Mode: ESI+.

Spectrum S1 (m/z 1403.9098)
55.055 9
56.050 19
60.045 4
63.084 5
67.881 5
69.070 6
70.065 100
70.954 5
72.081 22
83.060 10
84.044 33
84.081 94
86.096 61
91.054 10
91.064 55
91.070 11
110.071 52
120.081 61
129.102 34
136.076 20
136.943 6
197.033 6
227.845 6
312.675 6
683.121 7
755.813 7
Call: By mass alone: 136.076 C8H10NO+, 129.102 C6H13N2O+, 120.081 C8H10N+, 110.071 C5H8N3+, 91.054 C7H7+, 86.096 C5H12N+, 84.081 C5H10N+, 84.044 C4H6NO+, 83.060 C4H7N2+, 72.081 C4H10N+, 70.065 C4H8N+, 69.070 C5H9+, 56.050 C3H6N+, 55.055 C4H7+. Often a marker: 136.076 (tyrosine immonium), 120.081 (phenylalanine immonium), 110.071 (histidine immonium); isomers are possible. Eluted at 6.5 min.

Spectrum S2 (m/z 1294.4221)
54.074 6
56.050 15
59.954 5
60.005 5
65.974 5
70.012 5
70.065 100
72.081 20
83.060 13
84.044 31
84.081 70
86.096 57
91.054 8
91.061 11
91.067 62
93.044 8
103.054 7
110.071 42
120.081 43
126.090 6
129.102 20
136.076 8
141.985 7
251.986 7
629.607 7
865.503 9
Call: By mass alone: 129.102 C6H13N2O+, 120.081 C8H10N+, 110.071 C5H8N3+, 103.054 C8H7+, 93.044 C5H5N2+, 91.054 C7H7+, 86.096 C5H12N+, 84.081 C5H10N+, 84.044 C4H6NO+, 83.060 C4H7N2+, 72.081 C4H10N+, 70.065 C4H8N+, 56.050 C3H6N+. Often a marker: 120.081 (phenylalanine immonium), 110.071 (histidine immonium), 86.096 (leucine or isoleucine immonium); isomers are possible. Eluted at 6.5 min.

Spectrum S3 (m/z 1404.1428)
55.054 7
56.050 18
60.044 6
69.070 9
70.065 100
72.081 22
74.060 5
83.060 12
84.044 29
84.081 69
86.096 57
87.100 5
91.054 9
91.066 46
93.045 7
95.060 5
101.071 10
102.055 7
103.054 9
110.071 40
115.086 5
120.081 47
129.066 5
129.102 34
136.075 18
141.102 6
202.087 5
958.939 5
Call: By mass alone: 141.102 C7H13N2O+, 136.075 C8H10NO+, 129.102 C6H13N2O+, 129.066 C5H9N2O2+, 120.081 C8H10N+, 115.086 C5H11N2O+, 110.071 C5H8N3+, 103.054 C8H7+, 102.055 C4H8NO2+, 101.071 C4H9N2O+, 93.045 C5H5N2+, 91.054 C7H7+, 86.096 C5H12N+, 84.081 C5H10N+, 84.044 C4H6NO+, 83.060 C4H7N2+, 72.081 C4H10N+, 70.065 C4H8N+, 69.070 C5H9+, 60.044 C2H6NO+, 56.050 C3H6N+, 55.054 C4H7+. Often a marker: 136.075 (tyrosine immonium), 120.081 (phenylalanine immonium), 110.071 (histidine immonium); isomers are possible. Eluted at 6.4 min.

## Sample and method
Source: Mus musculus
Mass spectrometer: Q Exactive
Extract: 70% methanol
Material: blood serum
Genotype: wild type
Data set: BAAT knockout mouse metabolome
